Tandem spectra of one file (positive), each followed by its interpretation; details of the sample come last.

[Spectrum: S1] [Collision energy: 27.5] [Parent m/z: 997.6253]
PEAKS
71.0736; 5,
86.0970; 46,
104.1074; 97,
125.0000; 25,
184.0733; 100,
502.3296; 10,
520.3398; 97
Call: Small ions: 104.1074 C5H14NO+, 86.0970 C5H12N+. Often a marker: 104.1074 (choline); isomers are possible. No confident formula. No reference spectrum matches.

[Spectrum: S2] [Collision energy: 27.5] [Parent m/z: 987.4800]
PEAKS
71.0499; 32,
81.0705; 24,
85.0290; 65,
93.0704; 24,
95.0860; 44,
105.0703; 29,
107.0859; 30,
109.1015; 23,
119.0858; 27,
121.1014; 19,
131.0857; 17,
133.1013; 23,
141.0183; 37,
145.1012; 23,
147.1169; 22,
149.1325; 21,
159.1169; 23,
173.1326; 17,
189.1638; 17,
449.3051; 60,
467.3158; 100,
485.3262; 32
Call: Tentative composition C48H75O21+. Estimated probability 0.86.
Peaks: 485.3262: C30H45O5+; 467.3158: C30H43O4+; 449.3051: C30H41O3+; 189.1638: C14H21+; 173.1326: C13H17+; 159.1169: C12H15+; 149.1325: C11H17+; 147.1169: C11H15+; 145.1012: C11H13+; 141.0183: C6H5O4+; 133.1013: C10H13+; 131.0857: C10H11+; 121.1014: C9H13+; 119.0858: C9H11+; 109.1015: C8H13+; 107.0859: C8H11+; 105.0703: C8H9+; 95.0860: C7H11+; 93.0704: C7H9+; 85.0290: C4H5O2+; 81.0705: C6H9+; 71.0499: C4H7O+

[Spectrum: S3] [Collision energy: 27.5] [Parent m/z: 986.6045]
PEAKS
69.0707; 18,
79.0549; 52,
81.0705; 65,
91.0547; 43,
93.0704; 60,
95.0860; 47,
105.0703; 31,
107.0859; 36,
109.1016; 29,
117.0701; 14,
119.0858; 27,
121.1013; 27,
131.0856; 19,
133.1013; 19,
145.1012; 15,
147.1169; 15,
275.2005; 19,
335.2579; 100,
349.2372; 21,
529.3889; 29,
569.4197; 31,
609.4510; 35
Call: Small ions: 147.1169 C11H15+, 145.1012 C11H13+, 133.1013 C10H13+, 131.0856 C10H11+, 121.1013 C9H13+, 119.0858 C9H11+, 117.0701 C9H9+, 109.1016 C8H13+, 107.0859 C8H11+, 105.0703 C8H9+, 95.0860 C7H11+, 93.0704 C7H9+, 91.0547 C7H7+, 81.0705 C6H9+, 79.0549 C6H7+. Often a marker: 91.0547 (benzyl or tropylium); isomers are possible. No confident formula. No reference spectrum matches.

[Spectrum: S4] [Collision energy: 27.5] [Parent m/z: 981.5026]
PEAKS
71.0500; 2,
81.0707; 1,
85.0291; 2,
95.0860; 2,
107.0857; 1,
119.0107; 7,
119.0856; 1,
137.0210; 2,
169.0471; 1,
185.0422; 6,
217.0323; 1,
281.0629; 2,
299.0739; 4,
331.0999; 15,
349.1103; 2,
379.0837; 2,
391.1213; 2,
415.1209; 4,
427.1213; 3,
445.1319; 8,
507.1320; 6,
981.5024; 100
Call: Tentatively CC1OC(OC2C(OC3C(OC4CCC5(C)C(CCC6(C)C5CC=C5C7CC(C)(CO)CC(O)C7(C)CCC56C)C4(C)CO)OC(C(=O)O)C(O)C3O)OC(CO)C(O)C2O)C(O)C(O)C1O or a related isomer (C48H78O19, [M+Na]+). Estimated probability 0.52.
Peaks: 981.5024: C48H78NaO19+ (precursor); 507.1320: C18H28NaO15+; 445.1319: C17H26NaO12+; 427.1213: C17H24NaO11+; 415.1209: C16H24NaO11+; 391.1213: C14H24NaO11+; 349.1103: C12H22NaO10+; 331.0999: C12H20NaO9+; 299.0739: C11H16NaO8+; 281.0629: C11H14NaO7+; 217.0323: C6H10NaO7+; 185.0422: C6H10NaO5+; 169.0471: C6H10NaO4+; 137.0210: C5H6NaO3+; 119.0856: C9H11+; 119.0107: C5H4NaO2+; 107.0857: C8H11+; 95.0860: C7H11+; 85.0291: C4H5O2+; 81.0707: C6H9+; 71.0500: C4H7O+

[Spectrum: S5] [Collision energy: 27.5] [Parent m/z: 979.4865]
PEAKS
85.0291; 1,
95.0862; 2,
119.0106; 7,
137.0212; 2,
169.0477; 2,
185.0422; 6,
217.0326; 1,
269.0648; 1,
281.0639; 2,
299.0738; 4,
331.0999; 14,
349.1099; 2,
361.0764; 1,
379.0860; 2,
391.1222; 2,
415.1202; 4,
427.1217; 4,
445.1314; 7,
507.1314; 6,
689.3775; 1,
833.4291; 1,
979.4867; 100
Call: Tentatively CC1OC(OC2C(OC3C(OC4CCC5(C)C(CCC6(C)C5CC=C5C7CC(C)(C)CC(O)C7(C=O)CCC56C)C4(C)CO)OC(C(=O)O)C(O)C3O)OC(CO)C(O)C2O)C(O)C(O)C1O or a related isomer (C48H76O19, [M+Na]+). Estimated probability 0.51.
Chance of each structure for C48H76O19 [M+Na]+: CC1OC(OC2C(OC3C(OC4CCC5(C)C(CCC6(C)C5CC=C5C7CC(C)(C(=O)O)CC(O)C7(C)CCC56C)C4(C)C)OC(C(=O)O)C(O)C3O)OC(CO)C(O)C2O)C(O)C(O)C1O, p=0.07; CC1OC(OC2C(OC3C(OC4CCC5(C)C(CCC6(C)C5CC=C5C7CC(C)(C)CC(O)C7(C)CC(=O)C56C)C4(C)CO)OC(C(=O)O)C(O)C3O)OC(CO)C(O)C2O)C(O)C(O)C1O, p=0.04; CC1OC(OC2C(OC3C(OC4CCC5(C)C(CCC6(C)C5C(=O)C=C5C7CC(C)(C)CC(O)C7(C)CCC56C)C4(C)CO)OC(C(=O)O)C(O)C3O)OC(CO)C(O)C2O)C(O)C(O)C1O, p=0.04; CC1OC(OC2C(OC3C(OC4CCC5(C)C(CCC6(C)C5CC=C5C7CC8(C)CC(OC8O)C7(C)CCC56C)C4(C)CO)OC(C(=O)O)C(O)C3O)OC(CO)C(O)C2O)C(O)C(O)C1O, p=0.03; CC1OC(OC2C(OC3C(OC4CCC5(C)C(CCC6(C)C5CC=C5C7CC(C)(C)CC(O)C7(C=O)CCC56C)C4(C)CO)OC(C(=O)O)C(O)C3O)OC(CO)C(O)C2O)C(O)C(O)C1O, p=0.03; not listed, p=0.79
Peaks: 979.4867: C48H76NaO19+ (precursor); 833.4291: C42H66NaO15+; 689.3775: C34H57O14+; 445.1314: C17H26NaO12+; 427.1217: C17H24NaO11+; 391.1222: C14H24NaO11+; 379.0860: C12H20NaO12+; 361.0764: C14H17O11+; 331.0999: C12H20NaO9+; 299.0738: C11H16NaO8+; 281.0639: C11H14NaO7+; 217.0326: C6H10NaO7+; 185.0422: C6H10NaO5+; 169.0477: C6H10NaO4+; 137.0212: C5H6NaO3+; 119.0106: C5H4NaO2+; 95.0862: C7H11+; 85.0291: C4H5O2+

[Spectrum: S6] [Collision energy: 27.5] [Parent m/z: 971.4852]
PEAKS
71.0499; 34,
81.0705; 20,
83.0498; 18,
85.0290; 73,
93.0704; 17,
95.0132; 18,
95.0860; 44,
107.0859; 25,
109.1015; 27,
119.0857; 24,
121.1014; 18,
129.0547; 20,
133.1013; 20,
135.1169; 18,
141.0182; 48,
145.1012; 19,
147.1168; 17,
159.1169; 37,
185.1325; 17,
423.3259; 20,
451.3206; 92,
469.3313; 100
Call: Tentatively CC1OC(OC2C(OC3C(OC4CCC5(C)C(CCC6(C)C5CC=C5C7CC(C)(C(=O)O)CC(=O)C7(C)CCC56C)C4(C)CO)OC(C(=O)O)C(O)C3O)OC(CO)C(O)C2O)C(O)C(O)C1O or a related isomer (C48H74O20, [M+H]+). Estimated probability 0.50.
Peaks: 469.3313: C30H45O4+; 451.3206: C30H43O3+; 423.3259: C29H43O2+; 185.1325: C14H17+; 159.1169: C12H15+; 147.1168: C11H15+; 145.1012: C11H13+; 141.0182: C6H5O4+; 135.1169: C10H15+; 133.1013: C10H13+; 129.0547: C6H9O3+; 121.1014: C9H13+; 119.0857: C9H11+; 109.1015: C8H13+; 107.0859: C8H11+; 95.0860: C7H11+; 95.0132: C5H3O2+; 93.0704: C7H9+; 85.0290: C4H5O2+; 83.0498: C5H7O+; 81.0705: C6H9+; 71.0499: C4H7O+

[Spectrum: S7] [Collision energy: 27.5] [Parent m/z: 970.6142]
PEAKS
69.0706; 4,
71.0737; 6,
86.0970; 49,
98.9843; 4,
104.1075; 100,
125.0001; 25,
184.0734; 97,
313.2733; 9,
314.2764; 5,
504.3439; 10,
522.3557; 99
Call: Small ions: 104.1075 C5H14NO+, 86.0970 C5H12N+. Often a marker: 104.1075 (choline); isomers are possible. No confident formula. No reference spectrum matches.

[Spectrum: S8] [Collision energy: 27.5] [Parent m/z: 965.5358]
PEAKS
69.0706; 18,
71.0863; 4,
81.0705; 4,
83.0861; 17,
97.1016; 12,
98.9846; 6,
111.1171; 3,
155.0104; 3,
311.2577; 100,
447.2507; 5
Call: Tentative composition C44H87O18P2+.

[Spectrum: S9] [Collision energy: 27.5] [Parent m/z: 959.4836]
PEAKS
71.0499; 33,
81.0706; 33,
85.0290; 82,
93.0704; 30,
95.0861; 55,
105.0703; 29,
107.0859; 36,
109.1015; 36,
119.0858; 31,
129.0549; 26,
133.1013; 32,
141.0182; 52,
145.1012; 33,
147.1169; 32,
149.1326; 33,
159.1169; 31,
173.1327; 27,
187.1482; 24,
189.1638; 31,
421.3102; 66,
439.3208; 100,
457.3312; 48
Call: Tentative composition C47H75O20+. Estimated probability 0.84.
Peaks: 457.3312: C29H45O4+; 439.3208: C29H43O3+; 421.3102: C29H41O2+; 189.1638: C14H21+; 187.1482: C14H19+; 173.1327: C13H17+; 159.1169: C12H15+; 149.1326: C11H17+; 147.1169: C11H15+; 145.1012: C11H13+; 141.0182: C6H5O4+; 133.1013: C10H13+; 129.0549: C6H9O3+; 119.0858: C9H11+; 109.1015: C8H13+; 107.0859: C8H11+; 105.0703: C8H9+; 95.0861: C7H11+; 93.0704: C7H9+; 85.0290: C4H5O2+; 81.0706: C6H9+; 71.0499: C4H7O+

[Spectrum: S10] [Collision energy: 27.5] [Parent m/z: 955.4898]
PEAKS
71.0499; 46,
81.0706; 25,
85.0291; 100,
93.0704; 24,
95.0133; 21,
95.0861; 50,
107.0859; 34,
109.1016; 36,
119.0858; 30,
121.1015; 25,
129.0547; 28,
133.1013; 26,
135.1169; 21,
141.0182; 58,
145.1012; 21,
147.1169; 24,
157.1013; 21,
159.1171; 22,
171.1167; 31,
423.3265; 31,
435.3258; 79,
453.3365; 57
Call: Tentatively CC1OC(OC2C(OC3C(OC4CCC5(C)C(CCC6(C)C5CC=C5C7CC8(C)CC(OC8=O)C7(C)CCC56C)C4(C)CO)OC(C(=O)O)C(O)C3O)OC(CO)C(O)C2O)C(O)C(O)C1O or a related isomer (C48H74O19, [M+H]+). Estimated probability 0.51.
Chance of each structure for C48H74O19 [M+H]+: CC1OC(OC2C(OC3C(OC4CCC5(C)C(CCC6(C)C5CC=C5C7CC8(C)CC(OC8=O)C7(C)CCC56C)C4(C)CO)OC(C(=O)O)C(O)C3O)OC(CO)C(O)C2O)C(O)C(O)C1O, p=0.41; not listed, p=0.59
Peaks: 453.3365: C30H45O3+; 435.3258: C30H43O2+; 423.3265: C29H43O2+; 171.1167: C13H15+; 159.1171: C12H15+; 157.1013: C12H13+; 147.1169: C11H15+; 145.1012: C11H13+; 141.0182: C6H5O4+; 135.1169: C10H15+; 133.1013: C10H13+; 129.0547: C6H9O3+; 121.1015: C9H13+; 119.0858: C9H11+; 109.1016: C8H13+; 107.0859: C8H11+; 95.0861: C7H11+; 95.0133: C5H3O2+; 93.0704: C7H9+; 85.0291: C4H5O2+; 81.0706: C6H9+; 71.0499: C4H7O+

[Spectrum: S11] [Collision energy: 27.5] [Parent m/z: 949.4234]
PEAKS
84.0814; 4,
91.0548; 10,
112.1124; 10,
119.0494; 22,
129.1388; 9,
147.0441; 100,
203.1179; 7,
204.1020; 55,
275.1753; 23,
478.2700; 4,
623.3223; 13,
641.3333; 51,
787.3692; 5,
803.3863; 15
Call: C52H61N4O13+; most likely C52H60N4O13 as [M+H]+. No structure assigned. Estimated probability 0.84.
Peaks: 803.3863: C43H55N4O11+; 623.3223: C36H47O9+; 275.1753: C16H23N2O2+; 204.1020: C12H14NO2+; 203.1179: C12H15N2O+; 147.0441: C9H7O2+; 129.1388: C7H17N2+; 119.0494: C8H7O+; 112.1124: C7H14N+; 91.0548: C7H7+

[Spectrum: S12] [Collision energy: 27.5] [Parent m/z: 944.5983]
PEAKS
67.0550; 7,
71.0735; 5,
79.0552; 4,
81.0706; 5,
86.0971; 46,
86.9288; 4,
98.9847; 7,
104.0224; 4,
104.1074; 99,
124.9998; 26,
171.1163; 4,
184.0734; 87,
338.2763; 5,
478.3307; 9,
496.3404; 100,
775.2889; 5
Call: Small ions: 104.1074 C5H14NO+, 86.0971 C5H12N+. Often a marker: 104.1074 (choline); isomers are possible. No confident formula. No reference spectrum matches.

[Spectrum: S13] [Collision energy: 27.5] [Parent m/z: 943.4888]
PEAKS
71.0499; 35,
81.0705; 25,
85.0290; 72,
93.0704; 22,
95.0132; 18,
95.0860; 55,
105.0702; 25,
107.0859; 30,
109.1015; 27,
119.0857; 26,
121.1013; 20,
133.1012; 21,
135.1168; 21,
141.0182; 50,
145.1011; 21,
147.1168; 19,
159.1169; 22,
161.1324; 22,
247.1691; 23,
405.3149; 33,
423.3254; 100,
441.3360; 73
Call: C47H75O19+; most likely C47H74O19 as [M+H]+. No structure assigned. Estimated probability 0.91.
Peaks: 405.3149: C29H41O+; 247.1691: C16H23O2+; 161.1324: C12H17+; 159.1169: C12H15+; 147.1168: C11H15+; 145.1011: C11H13+; 141.0182: C6H5O4+; 135.1168: C10H15+; 133.1012: C10H13+; 121.1013: C9H13+; 119.0857: C9H11+; 109.1015: C8H13+; 107.0859: C8H11+; 105.0702: C8H9+; 95.0860: C7H11+; 95.0132: C5H3O2+; 93.0704: C7H9+; 85.0290: C4H5O2+; 81.0705: C6H9+; 71.0499: C4H7O+

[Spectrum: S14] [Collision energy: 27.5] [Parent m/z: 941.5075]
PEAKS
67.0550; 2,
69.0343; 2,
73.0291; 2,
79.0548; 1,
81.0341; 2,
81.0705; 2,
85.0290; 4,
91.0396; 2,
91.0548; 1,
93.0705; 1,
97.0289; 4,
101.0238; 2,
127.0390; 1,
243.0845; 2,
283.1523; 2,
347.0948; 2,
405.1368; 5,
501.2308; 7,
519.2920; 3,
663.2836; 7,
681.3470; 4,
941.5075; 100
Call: C46H78NaO18+; most likely C46H78O18 as [M+Na]+. No structure assigned. Estimated probability 0.75.
Peaks: 941.5075: C46H78NaO18+ (precursor); 681.3470: C33H54NaO13+; 663.2836: C28H48NaO16+; 501.2308: C22H38NaO11+; 405.1368: C15H26NaO11+; 347.0948: C12H20NaO10+; 283.1523: C13H24NaO5+; 243.0845: C9H16NaO6+; 127.0390: C6H7O3+; 101.0238: C4H5O3+; 97.0289: C5H5O2+; 93.0705: C7H9+; 91.0548: C7H7+; 91.0396: C3H7O3+; 85.0290: C4H5O2+; 81.0705: C6H9+; 81.0341: C5H5O+; 79.0548: C6H7+; 73.0291: C3H5O2+; 69.0343: C4H5O+; 67.0550: C5H7+

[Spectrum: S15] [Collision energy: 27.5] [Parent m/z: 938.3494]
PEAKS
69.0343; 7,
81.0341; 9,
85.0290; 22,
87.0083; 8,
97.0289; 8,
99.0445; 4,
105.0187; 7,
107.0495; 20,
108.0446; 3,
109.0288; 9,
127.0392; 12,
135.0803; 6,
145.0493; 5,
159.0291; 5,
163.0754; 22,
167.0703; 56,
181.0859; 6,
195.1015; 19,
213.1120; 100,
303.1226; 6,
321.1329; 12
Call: Tentative composition C40H60NO24+. Estimated probability 0.58.
Peaks: 303.1226: C17H19O5+; 213.1120: C11H17O4+; 195.1015: C11H15O3+; 181.0859: C10H13O3+; 167.0703: C9H11O3+; 163.0754: C10H11O2+; 159.0291: C6H7O5+; 145.0493: C6H9O4+; 135.0803: C9H11O+; 127.0392: C6H7O3+; 109.0288: C6H5O2+; 107.0495: C7H7O+; 105.0187: C3H5O4+; 97.0289: C5H5O2+; 87.0083: C3H3O3+; 85.0290: C4H5O2+; 81.0341: C5H5O+; 69.0343: C4H5O+

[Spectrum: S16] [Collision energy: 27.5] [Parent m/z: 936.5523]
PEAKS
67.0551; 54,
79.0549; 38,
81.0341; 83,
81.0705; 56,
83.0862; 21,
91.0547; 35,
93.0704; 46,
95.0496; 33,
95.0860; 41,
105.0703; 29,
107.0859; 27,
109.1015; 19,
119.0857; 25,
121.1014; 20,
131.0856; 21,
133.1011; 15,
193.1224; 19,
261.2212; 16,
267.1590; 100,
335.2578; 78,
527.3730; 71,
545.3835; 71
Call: Small ions: 133.1011 C10H13+, 131.0856 C10H11+, 121.1014 C9H13+, 119.0857 C9H11+, 109.1015 C8H13+, 107.0859 C8H11+, 105.0703 C8H9+, 95.0860 C7H11+, 95.0496 C6H7O+, 93.0704 C7H9+, 91.0547 C7H7+, 83.0862 C6H11+, 81.0705 C6H9+, 81.0341 C5H5O+, 79.0549 C6H7+. Often a marker: 91.0547 (benzyl or tropylium); isomers are possible. No confident formula. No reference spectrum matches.

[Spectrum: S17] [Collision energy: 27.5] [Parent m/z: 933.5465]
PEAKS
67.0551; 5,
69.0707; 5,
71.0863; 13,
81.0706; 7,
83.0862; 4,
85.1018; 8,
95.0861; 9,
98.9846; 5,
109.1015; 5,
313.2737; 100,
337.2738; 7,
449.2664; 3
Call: Small ions: 95.0861 C7H11+, 85.1018 C6H13+. No confident formula. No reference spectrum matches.

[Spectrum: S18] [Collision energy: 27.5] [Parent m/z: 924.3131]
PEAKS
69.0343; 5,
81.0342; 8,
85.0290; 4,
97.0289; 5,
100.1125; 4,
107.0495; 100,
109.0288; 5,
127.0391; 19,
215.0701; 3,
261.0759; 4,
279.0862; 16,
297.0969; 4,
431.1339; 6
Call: C42H54NO22+; most likely C42H50O22 as [M+NH4]+. No structure assigned. Estimated probability 0.76.
Peaks: 431.1339: C22H23O9+; 297.0969: C14H17O7+; 279.0862: C14H15O6+; 127.0391: C6H7O3+; 109.0288: C6H5O2+; 107.0495: C7H7O+; 97.0289: C5H5O2+; 81.0342: C5H5O+; 69.0343: C4H5O+

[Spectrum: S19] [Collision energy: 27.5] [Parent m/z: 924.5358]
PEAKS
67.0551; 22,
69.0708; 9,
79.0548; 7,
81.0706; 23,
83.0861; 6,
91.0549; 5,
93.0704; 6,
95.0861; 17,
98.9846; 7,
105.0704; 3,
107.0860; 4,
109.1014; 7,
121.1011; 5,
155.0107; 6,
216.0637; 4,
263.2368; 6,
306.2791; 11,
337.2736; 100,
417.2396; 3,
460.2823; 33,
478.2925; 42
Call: Small ions: 109.1014 C8H13+, 95.0861 C7H11+, 93.0704 C7H9+, 83.0861 C6H11+, 79.0548 C6H7+. No confident formula. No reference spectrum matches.

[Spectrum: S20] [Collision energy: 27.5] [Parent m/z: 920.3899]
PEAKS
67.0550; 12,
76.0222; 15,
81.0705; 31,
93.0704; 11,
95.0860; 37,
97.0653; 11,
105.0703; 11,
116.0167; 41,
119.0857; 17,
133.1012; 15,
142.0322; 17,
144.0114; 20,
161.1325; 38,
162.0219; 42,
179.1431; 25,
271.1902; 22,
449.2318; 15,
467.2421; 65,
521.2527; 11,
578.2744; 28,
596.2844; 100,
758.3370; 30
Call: Mass differences fit C6H10O5 to 758.3370, C12H20O10 to 596.2844. Small ions: 161.1325 C12H17+, 133.1012 C10H13+, 119.0857 C9H11+, 105.0703 C8H9+, 97.0653 C6H9O+, 95.0860 C7H11+, 93.0704 C7H9+, 81.0705 C6H9+. No confident formula. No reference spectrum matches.

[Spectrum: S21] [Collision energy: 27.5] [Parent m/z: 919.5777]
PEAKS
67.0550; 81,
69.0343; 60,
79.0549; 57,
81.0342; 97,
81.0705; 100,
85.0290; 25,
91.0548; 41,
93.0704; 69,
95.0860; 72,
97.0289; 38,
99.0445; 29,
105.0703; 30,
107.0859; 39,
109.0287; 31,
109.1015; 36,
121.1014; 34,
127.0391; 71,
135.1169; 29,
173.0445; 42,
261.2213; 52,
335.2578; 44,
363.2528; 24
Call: Small ions: 135.1169 C10H15+, 127.0391 C6H7O3+, 121.1014 C9H13+, 109.1015 C8H13+, 109.0287 C6H5O2+, 107.0859 C8H11+, 105.0703 C8H9+, 99.0445 C5H7O2+, 97.0289 C5H5O2+, 95.0860 C7H11+, 93.0704 C7H9+, 91.0548 C7H7+, 85.0290 C4H5O2+, 81.0705 C6H9+, 81.0342 C5H5O+. Often a marker: 91.0548 (benzyl or tropylium); isomers are possible. No confident formula. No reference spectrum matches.

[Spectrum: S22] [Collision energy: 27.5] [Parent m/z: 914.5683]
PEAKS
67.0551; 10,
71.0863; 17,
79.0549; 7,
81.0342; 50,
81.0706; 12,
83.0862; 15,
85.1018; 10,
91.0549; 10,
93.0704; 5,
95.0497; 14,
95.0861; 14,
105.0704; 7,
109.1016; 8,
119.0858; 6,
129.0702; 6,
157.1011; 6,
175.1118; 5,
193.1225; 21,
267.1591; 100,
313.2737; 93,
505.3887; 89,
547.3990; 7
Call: Small ions: 157.1011 C12H13+, 129.0702 C10H9+, 119.0858 C9H11+, 109.1016 C8H13+, 105.0704 C8H9+, 95.0861 C7H11+, 95.0497 C6H7O+, 93.0704 C7H9+, 91.0549 C7H7+, 85.1018 C6H13+, 83.0862 C6H11+, 79.0549 C6H7+. No confident formula. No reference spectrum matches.

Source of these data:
Source given for the study: Taraxacum mongolicum
Mass spectrometer: Q Exactive
Project: Reference metabolome of Taraxacum mongolicum, several tissues, redundant spectra removed
